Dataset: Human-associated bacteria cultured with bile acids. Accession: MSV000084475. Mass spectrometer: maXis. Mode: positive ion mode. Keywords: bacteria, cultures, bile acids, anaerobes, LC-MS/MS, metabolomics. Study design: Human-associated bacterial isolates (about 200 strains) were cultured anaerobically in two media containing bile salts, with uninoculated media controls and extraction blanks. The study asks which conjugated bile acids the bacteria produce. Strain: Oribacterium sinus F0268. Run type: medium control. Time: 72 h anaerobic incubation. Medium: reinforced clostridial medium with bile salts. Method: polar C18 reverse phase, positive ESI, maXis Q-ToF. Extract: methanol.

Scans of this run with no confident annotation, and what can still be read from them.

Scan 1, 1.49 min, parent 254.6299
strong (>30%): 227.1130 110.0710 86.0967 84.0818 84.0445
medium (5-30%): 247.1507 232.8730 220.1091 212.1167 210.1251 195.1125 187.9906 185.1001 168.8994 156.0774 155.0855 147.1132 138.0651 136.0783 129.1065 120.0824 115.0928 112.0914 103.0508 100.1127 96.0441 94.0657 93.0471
No formula scored well. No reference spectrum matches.

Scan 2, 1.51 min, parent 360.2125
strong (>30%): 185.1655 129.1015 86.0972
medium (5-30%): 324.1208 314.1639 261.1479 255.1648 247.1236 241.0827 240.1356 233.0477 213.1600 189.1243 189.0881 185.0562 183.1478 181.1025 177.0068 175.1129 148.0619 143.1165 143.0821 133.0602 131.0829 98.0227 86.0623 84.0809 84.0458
Best ion formula, uncertain: C16H30N3O6+.
Assigned peaks: 84.0809: C5H10N+; 86.0972: C5H12N+; 98.0227: C4H4NO2+; 129.1015: C6H13N2O+; 133.0602: C4H9N2O3+; 143.0821: C6H11N2O2+; 185.0562: C7H9N2O4+; 185.1655: C10H21N2O+; 189.0881: C7H13N2O4+; 189.1243: C8H17N2O3+; 213.1600: C11H21N2O2+
Candidates for C16H29N3O6 [M+H]+, with the chance of each: Leu-Val-Glu, CC(C)CC(N)C(=O)NC(C(=O)NC(CCC(=O)O)C(=O)O)C(C)C, p=20%; Ile-Val-Glu, CCC(C)C(N)C(=O)NC(C(=O)NC(CCC(=O)O)C(=O)O)C(C)C, p=12%; Val-Ile-Glu, CCC(C)C(NC(=O)C(N)C(C)C)C(=O)NC(CCC(=O)O)C(=O)O, p=7%; Val-Leu-Glu, CC(C)CC(NC(=O)C(N)C(C)C)C(=O)NC(CCC(=O)O)C(=O)O, p=6%; CCCC(NC(=O)C(N)CC(C)C)C(=O)NC(CCC(=O)O)C(=O)O (in silico), p=3%; not listed, p=52%

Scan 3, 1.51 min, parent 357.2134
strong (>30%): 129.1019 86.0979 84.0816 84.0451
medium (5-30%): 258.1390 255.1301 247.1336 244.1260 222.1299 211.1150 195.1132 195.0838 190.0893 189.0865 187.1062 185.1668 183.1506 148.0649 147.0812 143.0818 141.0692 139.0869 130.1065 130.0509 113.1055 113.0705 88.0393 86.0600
Best ion formula, uncertain: C16H29N4O5+.
Assigned peaks: 84.0451: C4H6NO+; 84.0816: C5H10N+; 86.0600: C4H8NO+; 88.0393: C3H6NO2+; 113.0705: C5H9N2O+; 129.1019: C6H13N2O+; 139.0869: C7H11N2O+; 141.0692: C11H9+; 143.0818: C6H11N2O2+; 147.0812: C10H11O+; 189.0865: C7H13N2O4+; 195.1132: C10H15N2O2+

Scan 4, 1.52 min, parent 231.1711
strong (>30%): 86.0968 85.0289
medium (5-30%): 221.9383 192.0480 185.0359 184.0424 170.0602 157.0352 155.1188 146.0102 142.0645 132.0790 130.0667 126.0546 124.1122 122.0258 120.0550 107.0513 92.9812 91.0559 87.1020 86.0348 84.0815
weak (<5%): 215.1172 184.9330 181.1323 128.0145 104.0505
C11H23N2O3+; most likely C11H22N2O3 as [M+H]+. No structure assigned.
Assigned peaks: 84.0815: C5H10N+; 85.0289: C4H5O2+; 86.0968: C5H12N+; 124.1122: C8H14N+; 126.0546: C6H8NO2+; 155.1188: C8H15N2O+ (C3H8O2 lost)

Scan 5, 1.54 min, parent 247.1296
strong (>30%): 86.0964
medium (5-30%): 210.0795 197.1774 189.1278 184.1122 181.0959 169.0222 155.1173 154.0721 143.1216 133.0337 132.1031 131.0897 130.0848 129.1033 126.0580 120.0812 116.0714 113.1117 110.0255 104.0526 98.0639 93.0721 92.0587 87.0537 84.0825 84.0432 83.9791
C10H19N2O5+; most likely C10H18N2O5 as [M+H]+. No structure assigned.
Assigned peaks: 86.0964: C5H12N+; 116.0714: C5H10NO2+; 120.0812: C8H10N+; 155.1173: C8H15N2O+ (C2H4O4 lost)

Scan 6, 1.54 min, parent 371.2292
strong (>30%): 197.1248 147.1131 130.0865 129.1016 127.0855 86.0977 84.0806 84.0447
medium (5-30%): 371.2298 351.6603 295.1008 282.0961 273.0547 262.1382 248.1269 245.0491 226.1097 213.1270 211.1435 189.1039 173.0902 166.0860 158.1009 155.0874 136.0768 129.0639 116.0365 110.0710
Best ion formula, uncertain: C17H31N4O5+.
Assigned peaks: 84.0447: C4H6NO+; 84.0806: C5H10N+; 110.0710: C5H8N3+; 116.0365: C7H4N2+•; 129.1016: C6H13N2O+; 130.0865: C6H12NO2+; 147.1131: C6H15N2O2+; 166.0860: C9H12NO2+; 197.1248: C5H17N4O4+; 211.1435: C11H19N2O2+; 213.1270: C15H17O+; 226.1097: C14H14N2O+•; 248.1269: C14H18NO3+; 262.1382: C10H20N3O5+; 371.2298: precursor

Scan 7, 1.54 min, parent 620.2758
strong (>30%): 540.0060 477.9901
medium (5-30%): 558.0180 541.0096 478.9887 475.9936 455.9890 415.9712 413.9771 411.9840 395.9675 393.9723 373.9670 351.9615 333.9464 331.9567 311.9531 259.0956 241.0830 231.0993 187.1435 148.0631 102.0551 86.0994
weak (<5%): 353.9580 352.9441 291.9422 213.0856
The ion is C25H42N5O13+. This scan alone may not settle the call. Some main peaks are unassigned, so the spectrum may be mixed.

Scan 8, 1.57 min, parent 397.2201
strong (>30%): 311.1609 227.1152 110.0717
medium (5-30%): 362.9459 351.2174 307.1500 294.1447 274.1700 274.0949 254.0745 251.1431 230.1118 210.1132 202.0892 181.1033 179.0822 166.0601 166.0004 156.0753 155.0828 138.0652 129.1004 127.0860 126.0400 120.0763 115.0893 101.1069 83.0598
Best ion formula, uncertain: C17H29N6O5+.
Assigned peaks: 83.0598: C4H7N2+; 101.1069: C5H13N2+; 110.0717: C5H8N3+; 120.0763: C3H10N3O2+; 126.0400: C2H8NO5+; 127.0860: C6H11N2O+; 179.0822: C9H11N2O2+; 210.1132: C11H16NO3+; 227.1152: C11H17NO4+•; 230.1118: C7H14N6O3+•; 251.1431: C16H17N3+•; 254.0745: C8H10N6O4+•; 274.0949: C14H14N2O4+•; 294.1447: C14H20N3O4+; 307.1500: C13H19N6O3+ (C4H10O2 lost)

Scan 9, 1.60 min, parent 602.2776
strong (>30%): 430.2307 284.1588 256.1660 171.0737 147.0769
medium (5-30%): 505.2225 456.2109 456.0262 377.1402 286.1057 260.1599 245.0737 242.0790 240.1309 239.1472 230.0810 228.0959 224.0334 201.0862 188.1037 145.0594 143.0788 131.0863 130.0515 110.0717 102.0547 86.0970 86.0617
C24H40N7O11+; most likely C24H39N7O11 as [M+H]+. No structure assigned. This scan alone may not settle the call.
Assigned peaks: 86.0970: C5H12N+; 102.0547: C4H8NO2+; 110.0717: C5H8N3+; 130.0515: C8H6N2+•; 131.0863: C10H11+; 147.0769: C5H11N2O3+; 188.1037: C7H14N3O3+; 201.0862: C8H13N2O4+; 230.0810: C13H12NO3+; 239.1472: C6H19N6O4+; 240.1309: C6H18N5O5+; 242.0790: C10H8N7O+; 245.0737: C4H13N4O8+; 256.1660: C12H22N3O3+; 260.1599: C11H22N3O4+; 505.2225: C19H33N6O10+ (C5H7NO lost)

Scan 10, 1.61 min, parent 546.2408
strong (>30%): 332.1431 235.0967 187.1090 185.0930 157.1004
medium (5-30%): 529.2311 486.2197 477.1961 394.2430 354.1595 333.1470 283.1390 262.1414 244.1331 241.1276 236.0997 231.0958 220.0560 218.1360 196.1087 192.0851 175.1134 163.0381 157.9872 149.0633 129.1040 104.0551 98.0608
Best ion formula, uncertain: C22H36N5O11+.
Assigned peaks: 98.0608: C5H8NO+; 157.1004: C12H13+; 163.0381: C9H7O3+; 185.0930: C8H13N2O3+; 196.1087: C9H14N3O2+; 220.0560: C6H10N3O6+; 231.0958: C7H13N5O4+•; 241.1276: C9H21O7+; 244.1331: C15H18NO2+; 354.1595: C20H22N2O4+•; 486.2197: C20H32N5O9+ (C2H4O2 lost)

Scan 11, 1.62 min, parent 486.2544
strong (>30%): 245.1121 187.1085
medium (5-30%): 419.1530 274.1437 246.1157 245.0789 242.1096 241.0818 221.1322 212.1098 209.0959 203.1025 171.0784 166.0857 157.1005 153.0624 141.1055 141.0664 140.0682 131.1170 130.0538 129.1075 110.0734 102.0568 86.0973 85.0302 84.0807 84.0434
Best ion formula, uncertain: C21H36N5O8+. This scan alone may not settle the call.
Assigned peaks: 84.0807: C5H10N+; 86.0973: C5H12N+; 131.1170: C6H15N2O+; 141.0664: C6H9N2O2+; 157.1005: C12H13+; 166.0857: C9H12NO2+; 171.0784: C10H9N3+•; 187.1085: C8H15N2O3+; 203.1025: C8H15N2O4+; 209.0959: C15H13O+; 221.1322: C17H17+; 241.0818: C10H13N2O5+; 242.1096: C5H16N5O6+; 245.0789: C12H11N3O3+•; 274.1437: C16H20NO3+

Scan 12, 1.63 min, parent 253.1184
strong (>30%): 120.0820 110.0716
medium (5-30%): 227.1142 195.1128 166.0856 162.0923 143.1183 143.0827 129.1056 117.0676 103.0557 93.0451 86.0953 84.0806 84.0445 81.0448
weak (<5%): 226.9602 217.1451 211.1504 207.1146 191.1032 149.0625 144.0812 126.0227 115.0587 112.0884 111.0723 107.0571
Best ion formula, uncertain: C12H17N2O4+.

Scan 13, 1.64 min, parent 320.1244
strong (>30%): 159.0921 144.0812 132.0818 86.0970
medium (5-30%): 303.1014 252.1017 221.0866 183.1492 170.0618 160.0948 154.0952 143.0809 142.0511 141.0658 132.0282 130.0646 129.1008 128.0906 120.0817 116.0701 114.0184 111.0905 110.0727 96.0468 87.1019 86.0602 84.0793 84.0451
Likely Tryptophyl-Aspartate, NC(Cc1c[nH]c2ccccc12)C(=O)NC(CC(=O)O)C(=O)O or a close isomer (C15H17N3O5, [M+H]+). Class: Carboxylic acids and derivatives.
Assigned peaks: 84.0451: C4H6NO+; 86.0602: C4H8NO+; 86.0970: C5H12N+; 114.0184: C4H4NO3+; 116.0701: C5H10NO2+; 120.0817: C8H10N+; 130.0646: C9H8N+; 132.0282: C4H6NO4+; 141.0658: C6H9N2O2+; 143.0809: C6H11N2O2+; 144.0812: C10H10N+; 159.0921: C10H11N2+
Candidates for C15H17N3O5 [M+H]+, with the chance of each: Tryptophyl-Aspartate, NC(Cc1c[nH]c2ccccc12)C(=O)NC(CC(=O)O)C(=O)O, p=72%; not listed, p=28%

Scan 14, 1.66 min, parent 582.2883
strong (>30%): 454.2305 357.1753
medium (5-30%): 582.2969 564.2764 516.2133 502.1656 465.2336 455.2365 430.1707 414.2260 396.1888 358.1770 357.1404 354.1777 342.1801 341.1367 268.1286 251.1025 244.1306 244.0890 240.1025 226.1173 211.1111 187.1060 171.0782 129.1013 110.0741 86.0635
Best ion formula, uncertain: C25H40N7O9+. This scan alone may not settle the call.
Assigned peaks: 171.0782: C10H9N3+•; 211.1111: C15H15O+; 240.1025: C15H14NO2+; 244.1306: C11H14N7+; 268.1286: C12H18N3O4+; 342.1801: C19H24N3O3+; 357.1404: C14H21N4O7+; 396.1888: C17H26N5O6+; 454.2305: C20H32N5O7+; 465.2336: C22H33N4O7+; 564.2764: C25H38N7O8+ (H2O lost)
Candidates for C25H39N7O9 [M+H]+, with the chance of each: CC(N)C(=O)NCC(=O)N1CCCC1C(=O)N1CC(O)CC1C(=O)NCC(=O)N1CCCC1C(=O)NC(C)C(=O)O (in silico), p=10%; not listed, p=90%

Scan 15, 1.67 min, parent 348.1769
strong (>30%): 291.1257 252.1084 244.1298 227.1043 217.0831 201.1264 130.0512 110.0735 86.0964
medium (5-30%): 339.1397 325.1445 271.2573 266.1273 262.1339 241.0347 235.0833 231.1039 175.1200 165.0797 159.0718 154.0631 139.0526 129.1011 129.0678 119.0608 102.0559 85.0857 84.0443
Best ion formula, uncertain: C14H26N3O7+. This scan alone may not settle the call.
Assigned peaks: 84.0443: C4H6NO+; 86.0964: C5H12N+; 102.0559: C4H8NO2+; 119.0608: C7H7N2+; 154.0631: C8H10O3+•; 201.1264: C12H15N3+•; 217.0831: C8H13N2O5+; 227.1043: C13H13N3O+•; 235.0833: C12H13NO4+•; 244.1298: C10H18N3O4+; 252.1084: C9H18NO7+ (C5H8N2 lost); 266.1273: C13H18N2O4+•

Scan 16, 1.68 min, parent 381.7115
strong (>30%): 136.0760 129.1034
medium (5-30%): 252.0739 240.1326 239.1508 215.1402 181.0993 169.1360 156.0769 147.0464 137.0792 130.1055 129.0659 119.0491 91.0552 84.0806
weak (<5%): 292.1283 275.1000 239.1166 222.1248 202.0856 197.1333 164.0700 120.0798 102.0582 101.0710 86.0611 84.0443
By mass alone: 136.0760 C8H10NO+, 129.0659 C5H9N2O2+, 91.0552 C7H7+, 84.0806 C5H10N+. Often a marker: 136.0760 (tyrosine immonium); isomers are possible. No formula scored well. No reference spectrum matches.

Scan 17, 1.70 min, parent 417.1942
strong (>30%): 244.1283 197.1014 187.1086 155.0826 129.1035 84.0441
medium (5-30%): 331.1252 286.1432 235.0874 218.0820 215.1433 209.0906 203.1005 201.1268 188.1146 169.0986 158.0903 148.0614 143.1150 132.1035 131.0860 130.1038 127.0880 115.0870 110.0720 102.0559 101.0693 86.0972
By mass alone: 131.0860 C10H11+, 115.0870 C5H11N2O+, 102.0559 C4H8NO2+, 86.0972 C5H12N+, 84.0441 C4H6NO+. Often a marker: 86.0972 (leucine or isoleucine immonium), 84.0441 (glutamate or glutamine fragment); isomers are possible. No formula scored well. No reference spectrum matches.

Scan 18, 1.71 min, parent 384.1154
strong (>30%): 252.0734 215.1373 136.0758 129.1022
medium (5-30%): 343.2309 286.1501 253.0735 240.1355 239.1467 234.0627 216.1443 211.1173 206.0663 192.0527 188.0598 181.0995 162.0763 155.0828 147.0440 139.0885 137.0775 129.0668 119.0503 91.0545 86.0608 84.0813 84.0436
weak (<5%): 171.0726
Likely S-N6-succinyladenosine, O=C(O)CC(Nc1ncnc2c1ncn2C1OC(CO)C(O)C1O)C(=O)O (C14H17N5O8, [M+H]+).
Assigned peaks: 84.0436: C4H6NO+; 84.0813: C5H10N+; 86.0608: C4H8NO+; 91.0545: C7H7+; 129.0668: C5H9N2O2+; 129.1022: C6H13N2O+; 136.0758: C8H10NO+; 147.0440: C9H7O2+; 162.0763: C6H12NO4+; 234.0627: C9H8N5O3+; 240.1355: C11H18N3O3+; 252.0734: C9H10N5O4+ from *n1cnc2c(NC(CC(=O)O)C(=O)O)ncnc21; 253.0735: C13H9N4O2+
Candidates for C14H17N5O8 [M+H]+, with the chance of each: S-N6-succinyladenosine, O=C(O)CC(Nc1ncnc2c1ncn2C1OC(CO)C(O)C1O)C(=O)O, p=78%; not listed, p=22%

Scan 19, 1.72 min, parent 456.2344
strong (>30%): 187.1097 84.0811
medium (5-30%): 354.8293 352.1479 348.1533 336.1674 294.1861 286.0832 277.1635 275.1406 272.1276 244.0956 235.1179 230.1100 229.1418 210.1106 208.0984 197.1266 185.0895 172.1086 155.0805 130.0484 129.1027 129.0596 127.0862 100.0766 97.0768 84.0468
By mass alone: 129.1027 C6H13N2O+, 100.0766 C5H10NO+, 97.0768 C5H9N2+, 84.0811 C5H10N+. Often a marker: 84.0811 (lysine or pipecolate immonium); isomers are possible. No formula scored well. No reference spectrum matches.
